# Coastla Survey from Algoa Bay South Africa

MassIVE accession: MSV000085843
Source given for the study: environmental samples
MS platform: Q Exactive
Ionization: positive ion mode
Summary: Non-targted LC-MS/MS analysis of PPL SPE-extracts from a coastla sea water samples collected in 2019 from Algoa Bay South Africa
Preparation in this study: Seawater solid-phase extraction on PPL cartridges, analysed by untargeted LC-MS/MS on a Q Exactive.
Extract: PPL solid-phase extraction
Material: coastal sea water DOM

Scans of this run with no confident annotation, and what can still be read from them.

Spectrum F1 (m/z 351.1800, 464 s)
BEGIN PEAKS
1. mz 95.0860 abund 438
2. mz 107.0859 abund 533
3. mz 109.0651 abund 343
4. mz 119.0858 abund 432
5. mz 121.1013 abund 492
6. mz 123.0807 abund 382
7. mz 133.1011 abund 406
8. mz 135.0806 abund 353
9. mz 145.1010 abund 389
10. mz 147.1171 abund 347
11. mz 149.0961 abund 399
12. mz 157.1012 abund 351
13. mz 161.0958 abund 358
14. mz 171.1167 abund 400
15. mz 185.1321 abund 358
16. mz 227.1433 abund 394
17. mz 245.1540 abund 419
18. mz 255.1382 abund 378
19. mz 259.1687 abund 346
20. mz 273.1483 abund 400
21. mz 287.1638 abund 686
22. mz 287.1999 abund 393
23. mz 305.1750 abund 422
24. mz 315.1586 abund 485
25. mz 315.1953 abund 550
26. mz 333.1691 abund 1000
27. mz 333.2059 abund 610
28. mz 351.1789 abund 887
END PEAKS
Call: Ion C19H27O6+, likely [M+H]+ of C19H26O6; structure open. Confidence 0.84.
Annotated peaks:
- 95.0860: C7H11+
- 107.0859: C8H11+
- 109.0651: C7H9O+
- 119.0858: C9H11+
- 147.1171: C11H15+
- 157.1012: C12H13+
- 171.1167: C13H15+
- 185.1321: C14H17+
- 227.1433: C16H19O+
- 245.1540: C16H21O2+
- 255.1382: C17H19O2+ (C2H8O4 lost)
- 259.1687: C17H23O2+ (C2H4O4 lost)
- 273.1483: C17H21O3+ (C2H6O3 lost)
- 287.1638: C18H23O3+ (CH2O2 + H2O lost)
- 305.1750: C18H25O4+ (CH2O2 lost)
- 315.1586: C19H23O4+ (2 H2O lost)
- 333.1691: C19H25O5+ (H2O lost)
- 351.1789: precursor

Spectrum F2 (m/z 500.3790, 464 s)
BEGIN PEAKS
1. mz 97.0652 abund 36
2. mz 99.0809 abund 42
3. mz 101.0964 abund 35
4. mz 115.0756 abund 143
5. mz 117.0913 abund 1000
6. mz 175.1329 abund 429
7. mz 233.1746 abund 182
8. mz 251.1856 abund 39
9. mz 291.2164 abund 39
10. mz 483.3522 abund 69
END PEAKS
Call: Likely PPG (8), CC(O)COC(C)COC(C)COC(C)COC(C)COC(C)COC(C)COC(C)CO (C24H50O9, [M+NH4]+). Likely class: Organooxygen compounds. Confidence 0.75.
Ranked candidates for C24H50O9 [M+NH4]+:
- PPG (8), CC(O)COC(C)COC(C)COC(C)COC(C)COC(C)COC(C)COC(C)CO 0.75
- OCCCOCCCOCCCOCCCOCCCOCCCOCCCOCCCO 0.05
- CC(O)COC(C)COC(C)COC(C)COCC(C)OCC(C)OCC(C)OCC(C)O 0.04
- not listed 0.16
Annotated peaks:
- 99.0809: C6H11O+
- 115.0756: C6H11O2+
- 117.0913: C6H13O2+
- 175.1329: C9H19O3+
- 233.1746: C12H25O4+
- 483.3522: C24H51O9+ (NH3 lost)

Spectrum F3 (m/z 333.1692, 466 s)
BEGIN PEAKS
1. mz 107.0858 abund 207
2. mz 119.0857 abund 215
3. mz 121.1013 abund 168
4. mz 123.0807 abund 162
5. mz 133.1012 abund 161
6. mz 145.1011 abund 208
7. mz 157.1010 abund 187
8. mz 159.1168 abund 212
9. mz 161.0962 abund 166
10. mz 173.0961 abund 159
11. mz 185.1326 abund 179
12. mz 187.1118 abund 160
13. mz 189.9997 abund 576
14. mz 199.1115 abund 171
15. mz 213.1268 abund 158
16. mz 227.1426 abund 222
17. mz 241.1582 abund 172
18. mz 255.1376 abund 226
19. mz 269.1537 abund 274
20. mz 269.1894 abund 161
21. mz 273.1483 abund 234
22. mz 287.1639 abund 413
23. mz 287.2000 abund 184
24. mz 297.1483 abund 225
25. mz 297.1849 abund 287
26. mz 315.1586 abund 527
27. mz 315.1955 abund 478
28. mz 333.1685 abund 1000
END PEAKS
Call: Ion formula C19H25O5+; adduct and structure open. Confidence 1.00.
Annotated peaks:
- 107.0858: C8H11+
- 119.0857: C9H11+
- 157.1010: C12H13+
- 159.1168: C12H15+
- 185.1326: C14H17+
- 187.1118: C13H15O+
- 199.1115: C14H15O+
- 213.1268: C15H17O+
- 227.1426: C16H19O+
- 241.1582: C17H21O+ (C2H4O4 lost)
- 255.1376: C17H19O2+ (C2H6O3 lost)
- 269.1537: C18H21O2+ (CH2O2 + H2O lost)
- 273.1483: C17H21O3+ (C2H4O2 lost)
- 287.1639: C18H23O3+ (CH2O2 lost)
- 297.1483: C19H21O3+ (2 H2O lost)
- 315.1586: C19H23O4+ (H2O lost)
- 333.1685: precursor

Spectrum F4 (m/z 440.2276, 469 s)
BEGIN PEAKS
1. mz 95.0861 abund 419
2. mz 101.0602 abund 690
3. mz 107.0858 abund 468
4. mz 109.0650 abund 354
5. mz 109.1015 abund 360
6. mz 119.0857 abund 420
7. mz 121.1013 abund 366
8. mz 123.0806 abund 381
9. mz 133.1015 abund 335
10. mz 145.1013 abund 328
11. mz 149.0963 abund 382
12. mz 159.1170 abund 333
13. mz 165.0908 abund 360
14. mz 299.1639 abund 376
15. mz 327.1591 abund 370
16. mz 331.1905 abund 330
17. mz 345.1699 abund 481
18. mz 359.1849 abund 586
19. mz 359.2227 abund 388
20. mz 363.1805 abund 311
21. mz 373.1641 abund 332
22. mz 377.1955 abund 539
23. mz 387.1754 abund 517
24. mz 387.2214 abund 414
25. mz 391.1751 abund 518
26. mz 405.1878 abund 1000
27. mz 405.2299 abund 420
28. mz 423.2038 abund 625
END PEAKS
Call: Ion C22H34NO8+, likely [M+NH4]+ of C22H30O8; structure open. Confidence 0.96.
Annotated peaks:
- 95.0861: C7H11+
- 101.0602: C5H9O2+
- 107.0858: C8H11+
- 109.0650: C7H9O+
- 109.1015: C8H13+
- 119.0857: C9H11+
- 159.1170: C12H15+
- 165.0908: C10H13O2+
- 299.1639: C19H23O3+
- 327.1591: C20H23O4+
- 331.1905: C20H27O4+
- 345.1699: C20H25O5+ (C2H9NO3 lost)
- 359.1849: C21H27O5+ (CH7NO3 lost)
- 363.1805: C20H27O6+ (C2H7NO2 lost)
- 373.1641: C21H25O6+ (CH9NO2 lost)
- 377.1955: C21H29O6+ (CH5NO2 lost)
- 391.1751: C21H27O7+ (CH7NO lost)

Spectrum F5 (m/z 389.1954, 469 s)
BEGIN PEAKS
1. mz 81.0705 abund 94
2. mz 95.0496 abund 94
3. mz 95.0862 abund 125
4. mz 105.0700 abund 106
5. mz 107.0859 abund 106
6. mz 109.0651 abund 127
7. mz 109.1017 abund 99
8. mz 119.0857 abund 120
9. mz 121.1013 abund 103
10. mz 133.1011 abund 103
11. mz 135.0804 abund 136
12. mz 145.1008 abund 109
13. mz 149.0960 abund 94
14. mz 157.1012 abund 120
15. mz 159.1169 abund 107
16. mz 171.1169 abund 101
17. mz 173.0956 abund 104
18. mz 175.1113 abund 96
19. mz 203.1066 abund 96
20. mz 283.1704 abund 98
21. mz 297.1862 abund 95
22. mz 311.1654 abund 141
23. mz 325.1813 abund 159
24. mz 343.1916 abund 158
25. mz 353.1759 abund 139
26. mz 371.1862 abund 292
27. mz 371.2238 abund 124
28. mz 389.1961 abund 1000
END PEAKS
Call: Ion C22H29O6+, likely [M+H]+ of C22H28O6; structure open. Confidence 0.77.
Annotated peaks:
- 81.0705: C6H9+
- 95.0496: C6H7O+
- 95.0862: C7H11+
- 105.0700: C8H9+
- 107.0859: C8H11+
- 109.0651: C7H9O+
- 109.1017: C8H13+
- 119.0857: C9H11+
- 157.1012: C12H13+
- 159.1169: C12H15+
- 171.1169: C13H15+
- 175.1113: C12H15O+
- 203.1066: C13H15O2+
- 353.1759: C22H25O4+ (2 H2O lost)
- 371.1862: C22H27O5+ (H2O lost)
- 389.1961: precursor

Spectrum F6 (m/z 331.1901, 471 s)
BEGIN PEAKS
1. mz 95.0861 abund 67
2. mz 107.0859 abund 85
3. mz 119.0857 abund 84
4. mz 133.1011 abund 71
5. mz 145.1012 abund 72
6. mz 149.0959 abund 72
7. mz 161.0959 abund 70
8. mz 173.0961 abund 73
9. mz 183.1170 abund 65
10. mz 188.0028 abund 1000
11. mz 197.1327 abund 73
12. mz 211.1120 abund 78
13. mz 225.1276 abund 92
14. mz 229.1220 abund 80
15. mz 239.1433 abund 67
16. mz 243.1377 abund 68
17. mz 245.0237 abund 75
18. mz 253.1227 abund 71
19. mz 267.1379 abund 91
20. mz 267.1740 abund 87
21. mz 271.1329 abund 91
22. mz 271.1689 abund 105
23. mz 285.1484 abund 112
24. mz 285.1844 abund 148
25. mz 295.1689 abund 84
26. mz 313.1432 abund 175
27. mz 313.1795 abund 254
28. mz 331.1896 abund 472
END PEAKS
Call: Ion formula C20H27O4+; adduct and structure open.

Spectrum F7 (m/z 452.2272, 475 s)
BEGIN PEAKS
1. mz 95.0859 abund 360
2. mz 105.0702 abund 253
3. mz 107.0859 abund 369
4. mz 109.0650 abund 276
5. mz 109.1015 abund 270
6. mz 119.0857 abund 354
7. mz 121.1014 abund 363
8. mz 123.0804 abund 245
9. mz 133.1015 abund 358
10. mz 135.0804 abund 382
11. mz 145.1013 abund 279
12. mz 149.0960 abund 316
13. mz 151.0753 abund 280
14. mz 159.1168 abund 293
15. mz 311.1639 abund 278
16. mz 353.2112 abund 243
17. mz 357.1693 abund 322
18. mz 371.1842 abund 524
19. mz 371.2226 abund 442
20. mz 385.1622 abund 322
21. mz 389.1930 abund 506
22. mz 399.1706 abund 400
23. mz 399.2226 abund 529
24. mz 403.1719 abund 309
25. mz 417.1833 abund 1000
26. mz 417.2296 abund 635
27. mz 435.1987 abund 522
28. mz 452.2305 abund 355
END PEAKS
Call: Ion C23H34NO8+, likely [M+NH4]+ of C23H30O8; structure open. Confidence 0.97.
Annotated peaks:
- 95.0859: C7H11+
- 105.0702: C8H9+
- 107.0859: C8H11+
- 109.0650: C7H9O+
- 109.1015: C8H13+
- 119.0857: C9H11+
- 151.0753: C9H11O2+
- 159.1168: C12H15+
- 311.1639: C20H23O3+
- 357.1693: C21H25O5+ (C2H9NO3 lost)
- 452.2305: precursor

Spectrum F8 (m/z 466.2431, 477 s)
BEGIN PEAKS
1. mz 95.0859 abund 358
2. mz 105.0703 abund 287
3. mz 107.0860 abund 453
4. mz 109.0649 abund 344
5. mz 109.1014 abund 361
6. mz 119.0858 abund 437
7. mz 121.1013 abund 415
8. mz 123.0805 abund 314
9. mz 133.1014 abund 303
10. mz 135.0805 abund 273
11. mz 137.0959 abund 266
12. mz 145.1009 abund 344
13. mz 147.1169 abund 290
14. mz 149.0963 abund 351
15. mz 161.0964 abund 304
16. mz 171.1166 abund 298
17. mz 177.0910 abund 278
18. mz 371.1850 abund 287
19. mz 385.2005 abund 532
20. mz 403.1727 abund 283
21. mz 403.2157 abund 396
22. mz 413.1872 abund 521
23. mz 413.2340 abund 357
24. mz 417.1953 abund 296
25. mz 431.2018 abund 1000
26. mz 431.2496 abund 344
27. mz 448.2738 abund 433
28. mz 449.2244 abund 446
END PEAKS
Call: Ion C24H36NO8+, likely [M+NH4]+ of C24H32O8; structure open. Confidence 0.96.
Annotated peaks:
- 95.0859: C7H11+
- 105.0703: C8H9+
- 107.0860: C8H11+
- 109.0649: C7H9O+
- 109.1014: C8H13+
- 119.0858: C9H11+
- 137.0959: C9H13O+
- 147.1169: C11H15+
- 171.1166: C13H15+
- 177.0910: C11H13O2+
- 371.1850: C22H27O5+ (C2H9NO3 lost)
- 385.2005: C23H29O5+ (CH7NO3 lost)

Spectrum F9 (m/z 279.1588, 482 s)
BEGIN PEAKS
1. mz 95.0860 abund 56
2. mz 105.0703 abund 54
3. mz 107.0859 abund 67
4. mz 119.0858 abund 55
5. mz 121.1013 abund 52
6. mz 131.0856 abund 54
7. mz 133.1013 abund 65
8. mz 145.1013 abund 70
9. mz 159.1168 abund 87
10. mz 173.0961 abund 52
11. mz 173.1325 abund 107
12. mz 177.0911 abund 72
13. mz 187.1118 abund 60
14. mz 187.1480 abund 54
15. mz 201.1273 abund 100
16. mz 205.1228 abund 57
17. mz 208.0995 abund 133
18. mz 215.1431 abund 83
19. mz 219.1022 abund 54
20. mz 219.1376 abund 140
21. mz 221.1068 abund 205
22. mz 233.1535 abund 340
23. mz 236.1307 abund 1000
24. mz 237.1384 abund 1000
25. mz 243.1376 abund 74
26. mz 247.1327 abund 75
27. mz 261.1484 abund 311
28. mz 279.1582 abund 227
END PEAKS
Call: Ion C16H23O4+, likely [M+H]+ of C16H22O4; structure open. Some main peaks are unassigned, so the spectrum may be mixed.

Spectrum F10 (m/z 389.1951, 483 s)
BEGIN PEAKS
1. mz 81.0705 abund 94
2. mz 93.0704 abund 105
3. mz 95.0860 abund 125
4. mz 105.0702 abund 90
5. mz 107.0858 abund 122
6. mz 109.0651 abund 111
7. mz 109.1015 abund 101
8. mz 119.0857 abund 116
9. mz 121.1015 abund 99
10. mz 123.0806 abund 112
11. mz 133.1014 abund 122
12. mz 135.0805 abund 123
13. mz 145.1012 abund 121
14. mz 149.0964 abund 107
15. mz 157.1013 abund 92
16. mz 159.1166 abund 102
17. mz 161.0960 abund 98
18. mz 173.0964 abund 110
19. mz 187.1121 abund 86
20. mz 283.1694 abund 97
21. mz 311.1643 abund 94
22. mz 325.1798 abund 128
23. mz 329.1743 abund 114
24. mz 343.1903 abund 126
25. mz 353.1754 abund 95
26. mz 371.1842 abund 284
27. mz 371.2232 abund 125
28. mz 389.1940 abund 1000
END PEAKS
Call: Ion C22H29O6+, likely [M+H]+ of C22H28O6; structure open. Confidence 0.84.
Ranked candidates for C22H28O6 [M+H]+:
- Quassin, COC1=CC(C)C2CC3OC(=O)CC4C(C)=C(OC)C(=O)C(C2(C)C1=O)C34C 0.30
- COC1=CC(C)C2CC3OC(=O)C=C4C(C)C5OCOC5C(C43C)C2(C)C1=O 0.11
- COC1=CC(C)C2CC3OC(=O)CC4C(C)=C(CO)C(=O)C(C2(C)C1=O)C34C 0.05
- not listed 0.54
Annotated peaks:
- 81.0705: C6H9+
- 93.0704: C7H9+
- 95.0860: C7H11+
- 105.0702: C8H9+
- 107.0858: C8H11+
- 109.0651: C7H9O+
- 109.1015: C8H13+
- 119.0857: C9H11+
- 157.1013: C12H13+
- 159.1166: C12H15+
- 187.1121: C13H15O+
- 283.1694: C19H23O2+
- 311.1643: C20H23O3+ (C2H6O3 lost)
- 325.1798: C21H25O3+ (CH2O2 + H2O lost)
- 329.1743: C20H25O4+ (C2H4O2 lost)
- 343.1903: C21H27O4+ (CH2O2 lost)
- 353.1754: C22H25O4+ (2 H2O lost)
- 389.1940: precursor

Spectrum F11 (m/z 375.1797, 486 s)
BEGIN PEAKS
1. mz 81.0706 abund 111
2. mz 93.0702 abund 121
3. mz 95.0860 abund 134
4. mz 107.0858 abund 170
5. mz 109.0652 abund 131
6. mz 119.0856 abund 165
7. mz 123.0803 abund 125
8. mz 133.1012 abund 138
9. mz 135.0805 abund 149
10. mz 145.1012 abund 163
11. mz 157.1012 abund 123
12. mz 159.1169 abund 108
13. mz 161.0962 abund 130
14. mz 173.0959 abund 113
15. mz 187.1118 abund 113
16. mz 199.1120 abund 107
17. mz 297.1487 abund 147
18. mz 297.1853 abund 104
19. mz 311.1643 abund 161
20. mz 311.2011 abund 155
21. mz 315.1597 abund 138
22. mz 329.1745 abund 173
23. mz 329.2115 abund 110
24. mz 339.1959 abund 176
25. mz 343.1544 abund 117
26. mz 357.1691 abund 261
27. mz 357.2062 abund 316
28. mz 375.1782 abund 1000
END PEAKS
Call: Ion formula C21H27O6+; adduct and structure open. Confidence 1.00.
Annotated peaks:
- 81.0706: C6H9+
- 93.0702: C7H9+
- 95.0860: C7H11+
- 107.0858: C8H11+
- 109.0652: C7H9O+
- 119.0856: C9H11+
- 157.1012: C12H13+
- 159.1169: C12H15+
- 187.1118: C13H15O+
- 199.1120: C14H15O+
- 297.1487: C19H21O3+ (C2H6O3 lost)
- 297.1853: C20H25O2+ (CH2O4 lost)
- 311.1643: C20H23O3+ (CH2O2 + H2O lost)
- 315.1597: C19H23O4+ (C2H4O2 lost)
- 329.1745: C20H25O4+ (CH2O2 lost)
- 343.1544: C20H23O5+ (CH4O lost)
- 357.1691: C21H25O5+ (H2O lost)
- 375.1782: precursor

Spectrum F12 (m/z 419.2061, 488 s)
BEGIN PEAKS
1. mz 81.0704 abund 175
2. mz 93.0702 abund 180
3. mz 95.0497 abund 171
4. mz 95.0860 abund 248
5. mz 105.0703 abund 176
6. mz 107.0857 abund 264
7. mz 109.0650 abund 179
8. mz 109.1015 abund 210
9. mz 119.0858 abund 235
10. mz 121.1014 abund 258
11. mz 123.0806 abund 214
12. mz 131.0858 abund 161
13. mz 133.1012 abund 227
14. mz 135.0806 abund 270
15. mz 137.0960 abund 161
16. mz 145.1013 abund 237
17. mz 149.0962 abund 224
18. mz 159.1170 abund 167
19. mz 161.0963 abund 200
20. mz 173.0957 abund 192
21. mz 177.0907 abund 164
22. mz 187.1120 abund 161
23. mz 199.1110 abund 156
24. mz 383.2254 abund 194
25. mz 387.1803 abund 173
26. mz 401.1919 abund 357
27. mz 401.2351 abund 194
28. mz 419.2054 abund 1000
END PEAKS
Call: Ion C23H31O7+, likely [M+H]+ of C23H30O7; structure open. Confidence 0.85.
Annotated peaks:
- 81.0704: C6H9+
- 93.0702: C7H9+
- 95.0497: C6H7O+
- 95.0860: C7H11+
- 105.0703: C8H9+
- 107.0857: C8H11+
- 109.0650: C7H9O+
- 109.1015: C8H13+
- 119.0858: C9H11+
- 131.0858: C10H11+
- 137.0960: C9H13O+
- 159.1170: C12H15+
- 177.0907: C11H13O2+
- 187.1120: C13H15O+
- 199.1110: C14H15O+
- 387.1803: C22H27O6+ (CH4O lost)
- 419.2054: precursor

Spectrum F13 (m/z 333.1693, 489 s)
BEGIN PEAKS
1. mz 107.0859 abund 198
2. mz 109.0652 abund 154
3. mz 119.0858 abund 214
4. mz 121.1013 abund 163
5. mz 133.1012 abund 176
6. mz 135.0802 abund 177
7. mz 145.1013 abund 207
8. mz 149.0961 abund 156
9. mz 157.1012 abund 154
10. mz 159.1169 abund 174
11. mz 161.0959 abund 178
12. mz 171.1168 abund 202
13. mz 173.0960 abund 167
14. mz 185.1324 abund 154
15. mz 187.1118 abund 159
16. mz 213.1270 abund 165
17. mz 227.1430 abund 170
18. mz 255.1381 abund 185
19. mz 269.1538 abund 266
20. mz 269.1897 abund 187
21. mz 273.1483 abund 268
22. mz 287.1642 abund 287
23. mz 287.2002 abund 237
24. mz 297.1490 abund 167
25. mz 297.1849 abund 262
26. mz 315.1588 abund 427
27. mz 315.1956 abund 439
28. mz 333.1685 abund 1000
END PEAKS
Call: Ion formula C19H25O5+; adduct and structure open. Confidence 1.00.
Annotated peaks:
- 107.0859: C8H11+
- 109.0652: C7H9O+
- 119.0858: C9H11+
- 157.1012: C12H13+
- 159.1169: C12H15+
- 171.1168: C13H15+
- 185.1324: C14H17+
- 187.1118: C13H15O+
- 213.1270: C15H17O+
- 227.1430: C16H19O+
- 255.1381: C17H19O2+ (C2H6O3 lost)
- 269.1538: C18H21O2+ (CH2O2 + H2O lost)
- 273.1483: C17H21O3+ (C2H4O2 lost)
- 287.1642: C18H23O3+ (CH2O2 lost)
- 297.1490: C19H21O3+ (2 H2O lost)
- 315.1588: C19H23O4+ (H2O lost)
- 333.1685: precursor

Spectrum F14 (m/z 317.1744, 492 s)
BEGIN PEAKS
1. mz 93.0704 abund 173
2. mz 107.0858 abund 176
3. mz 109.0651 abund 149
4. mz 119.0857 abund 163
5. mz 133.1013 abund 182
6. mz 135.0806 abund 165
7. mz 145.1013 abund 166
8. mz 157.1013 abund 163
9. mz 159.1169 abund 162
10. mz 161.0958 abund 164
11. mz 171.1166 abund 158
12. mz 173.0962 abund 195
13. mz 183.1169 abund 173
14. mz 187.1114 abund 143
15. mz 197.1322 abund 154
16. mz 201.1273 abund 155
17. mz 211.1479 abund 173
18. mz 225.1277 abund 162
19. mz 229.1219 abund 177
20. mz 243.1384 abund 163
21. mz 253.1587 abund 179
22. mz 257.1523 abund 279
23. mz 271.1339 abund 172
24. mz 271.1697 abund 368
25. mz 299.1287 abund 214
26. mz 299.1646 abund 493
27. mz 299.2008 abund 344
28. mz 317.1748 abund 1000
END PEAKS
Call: Ion C19H25O4+, likely [M+H]+ of C19H24O4; structure open. Confidence 0.74.
Annotated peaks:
- 93.0704: C7H9+
- 107.0858: C8H11+
- 109.0651: C7H9O+
- 119.0857: C9H11+
- 157.1013: C12H13+
- 159.1169: C12H15+
- 171.1166: C13H15+
- 183.1169: C14H15+
- 187.1114: C13H15O+
- 197.1322: C15H17+
- 201.1273: C14H17O+
- 211.1479: C16H19+
- 225.1277: C16H17O+ (C3H8O3 lost)
- 229.1219: C15H17O2+ (C4H8O2 lost)
- 243.1384: C16H19O2+ (C3H6O2 lost)
- 253.1587: C18H21O+ (CH2O2 + H2O lost)
- 271.1339: C17H19O3+ (C2H6O lost)
- 271.1697: C18H23O2+ (CH2O2 lost)
- 299.1646: C19H23O3+ (H2O lost)
- 317.1748: precursor

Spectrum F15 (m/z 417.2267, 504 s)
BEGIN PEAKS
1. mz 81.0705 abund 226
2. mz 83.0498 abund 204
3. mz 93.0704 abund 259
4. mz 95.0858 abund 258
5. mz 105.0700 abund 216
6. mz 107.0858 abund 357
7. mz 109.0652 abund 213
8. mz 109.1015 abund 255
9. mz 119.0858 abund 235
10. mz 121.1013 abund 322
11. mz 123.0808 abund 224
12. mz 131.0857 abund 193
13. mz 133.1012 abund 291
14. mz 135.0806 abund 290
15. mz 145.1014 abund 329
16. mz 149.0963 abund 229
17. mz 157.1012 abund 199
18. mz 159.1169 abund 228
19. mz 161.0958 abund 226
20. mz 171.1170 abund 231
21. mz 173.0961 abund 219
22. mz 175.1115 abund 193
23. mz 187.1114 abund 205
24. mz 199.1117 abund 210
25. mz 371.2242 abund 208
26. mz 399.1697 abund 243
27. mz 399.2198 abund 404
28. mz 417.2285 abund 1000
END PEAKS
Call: Ion formula C24H33O6+; adduct and structure open. Confidence 1.00.
Annotated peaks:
- 81.0705: C6H9+
- 83.0498: C5H7O+
- 93.0704: C7H9+
- 95.0858: C7H11+
- 105.0700: C8H9+
- 107.0858: C8H11+
- 109.0652: C7H9O+
- 109.1015: C8H13+
- 119.0858: C9H11+
- 131.0857: C10H11+
- 157.1012: C12H13+
- 159.1169: C12H15+
- 171.1170: C13H15+
- 175.1115: C12H15O+
- 187.1114: C13H15O+
- 199.1117: C14H15O+
- 417.2285: precursor

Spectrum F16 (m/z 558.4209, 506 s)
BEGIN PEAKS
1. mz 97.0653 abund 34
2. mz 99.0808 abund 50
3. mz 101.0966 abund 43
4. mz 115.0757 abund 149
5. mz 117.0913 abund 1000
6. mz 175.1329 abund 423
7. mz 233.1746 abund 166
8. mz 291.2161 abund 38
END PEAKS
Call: [M+NH4]+ of C27H56O10; best candidate, uncertain: PPG (9), CC(O)COC(C)COC(C)COC(C)COC(C)COC(C)COC(C)COC(C)COC(C)CO. Likely class: Organooxygen compounds. Confidence 0.66.
Ranked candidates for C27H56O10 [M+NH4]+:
- PPG (9), CC(O)COC(C)COC(C)COC(C)COC(C)COC(C)COC(C)COC(C)COC(C)CO 0.66
- not listed 0.34
Annotated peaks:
- 99.0808: C6H11O+
- 101.0966: C6H13O+
- 115.0757: C6H11O2+
- 117.0913: C6H13O2+
- 175.1329: C9H19O3+
- 233.1746: C12H25O4+

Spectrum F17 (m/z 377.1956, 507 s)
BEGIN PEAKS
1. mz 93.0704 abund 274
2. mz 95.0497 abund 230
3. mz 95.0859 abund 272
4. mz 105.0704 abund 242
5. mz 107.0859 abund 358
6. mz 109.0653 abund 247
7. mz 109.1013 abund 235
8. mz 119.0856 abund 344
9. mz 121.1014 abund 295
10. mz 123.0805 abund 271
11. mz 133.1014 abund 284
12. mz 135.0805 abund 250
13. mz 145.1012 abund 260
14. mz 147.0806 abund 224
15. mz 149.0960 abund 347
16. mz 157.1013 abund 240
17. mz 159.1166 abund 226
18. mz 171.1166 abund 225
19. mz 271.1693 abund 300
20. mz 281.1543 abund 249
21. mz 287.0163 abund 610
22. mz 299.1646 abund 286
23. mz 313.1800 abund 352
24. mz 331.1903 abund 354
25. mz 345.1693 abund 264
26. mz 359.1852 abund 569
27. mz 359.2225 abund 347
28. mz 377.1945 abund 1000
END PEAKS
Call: Ion C21H29O6+, likely [M+H]+ of C21H28O6; structure open. Likely class: Prenol lipids. Confidence 0.83.
Annotated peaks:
- 93.0704: C7H9+
- 95.0497: C6H7O+
- 95.0859: C7H11+
- 105.0704: C8H9+
- 107.0859: C8H11+
- 109.0653: C7H9O+
- 109.1013: C8H13+
- 119.0856: C9H11+
- 147.0806: C10H11O+
- 157.1013: C12H13+
- 159.1166: C12H15+
- 171.1166: C13H15+
- 271.1693: C18H23O2+
- 281.1543: C19H21O2+ (C2H8O4 lost)
- 299.1646: C19H23O3+ (C2H6O3 lost)
- 313.1800: C20H25O3+ (CH2O2 + H2O lost)
- 331.1903: C20H27O4+ (CH2O2 lost)
- 345.1693: C20H25O5+ (CH4O lost)
- 359.1852: C21H27O5+ (H2O lost)
- 377.1945: precursor

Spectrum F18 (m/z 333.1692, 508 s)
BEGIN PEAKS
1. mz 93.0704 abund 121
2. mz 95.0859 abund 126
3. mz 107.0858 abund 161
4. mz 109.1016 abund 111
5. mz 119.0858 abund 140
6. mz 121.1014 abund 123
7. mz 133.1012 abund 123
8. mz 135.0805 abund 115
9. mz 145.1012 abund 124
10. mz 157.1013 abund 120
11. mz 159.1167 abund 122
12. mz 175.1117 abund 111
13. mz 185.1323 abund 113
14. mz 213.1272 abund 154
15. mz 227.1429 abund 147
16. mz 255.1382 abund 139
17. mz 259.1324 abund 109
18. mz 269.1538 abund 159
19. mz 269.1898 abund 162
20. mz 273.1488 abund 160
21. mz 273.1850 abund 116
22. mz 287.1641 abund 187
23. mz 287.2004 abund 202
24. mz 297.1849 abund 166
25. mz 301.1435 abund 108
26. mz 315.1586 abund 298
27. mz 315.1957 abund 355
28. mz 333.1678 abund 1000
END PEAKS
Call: Ion formula C19H25O5+; adduct and structure open. Confidence 1.00.
Annotated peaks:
- 93.0704: C7H9+
- 95.0859: C7H11+
- 107.0858: C8H11+
- 109.1016: C8H13+
- 119.0858: C9H11+
- 157.1013: C12H13+
- 159.1167: C12H15+
- 175.1117: C12H15O+
- 185.1323: C14H17+
- 213.1272: C15H17O+
- 227.1429: C16H19O+
- 255.1382: C17H19O2+ (C2H6O3 lost)
- 259.1324: C16H19O3+ (C3H6O2 lost)
- 269.1538: C18H21O2+ (CH2O2 + H2O lost)
- 273.1488: C17H21O3+ (C2H4O2 lost)
- 287.1641: C18H23O3+ (CH2O2 lost)
- 301.1435: C18H21O4+ (CH4O lost)
- 315.1586: C19H23O4+ (H2O lost)
- 333.1678: precursor

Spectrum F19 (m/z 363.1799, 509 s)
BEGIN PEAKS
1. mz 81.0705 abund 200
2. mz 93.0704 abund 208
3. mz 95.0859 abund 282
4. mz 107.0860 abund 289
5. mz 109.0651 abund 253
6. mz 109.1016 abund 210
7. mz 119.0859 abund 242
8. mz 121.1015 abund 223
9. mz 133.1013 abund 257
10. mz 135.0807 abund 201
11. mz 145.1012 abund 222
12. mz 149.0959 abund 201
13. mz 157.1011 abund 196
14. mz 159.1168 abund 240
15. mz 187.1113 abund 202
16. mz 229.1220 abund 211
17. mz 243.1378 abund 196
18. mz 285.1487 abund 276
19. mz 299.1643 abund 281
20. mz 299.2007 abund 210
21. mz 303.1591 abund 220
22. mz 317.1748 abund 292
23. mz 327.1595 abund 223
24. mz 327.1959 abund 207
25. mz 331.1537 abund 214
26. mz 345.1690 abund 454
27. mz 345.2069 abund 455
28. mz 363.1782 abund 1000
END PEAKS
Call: Ion C20H27O6+, likely [M+H]+ of C20H26O6; structure open. Confidence 0.92.
Annotated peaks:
- 81.0705: C6H9+
- 93.0704: C7H9+
- 95.0859: C7H11+
- 107.0860: C8H11+
- 109.0651: C7H9O+
- 109.1016: C8H13+
- 119.0859: C9H11+
- 157.1011: C12H13+
- 159.1168: C12H15+
- 187.1113: C13H15O+
- 229.1220: C15H17O2+
- 243.1378: C16H19O2+
- 285.1487: C18H21O3+ (C2H6O3 lost)
- 299.1643: C19H23O3+ (CH2O2 + H2O lost)
- 303.1591: C18H23O4+ (C2H4O2 lost)
- 317.1748: C19H25O4+ (CH2O2 lost)
- 327.1595: C20H23O4+ (2 H2O lost)
- 331.1537: C19H23O5+ (CH4O lost)
- 345.1690: C20H25O5+ (H2O lost)
- 363.1782: precursor
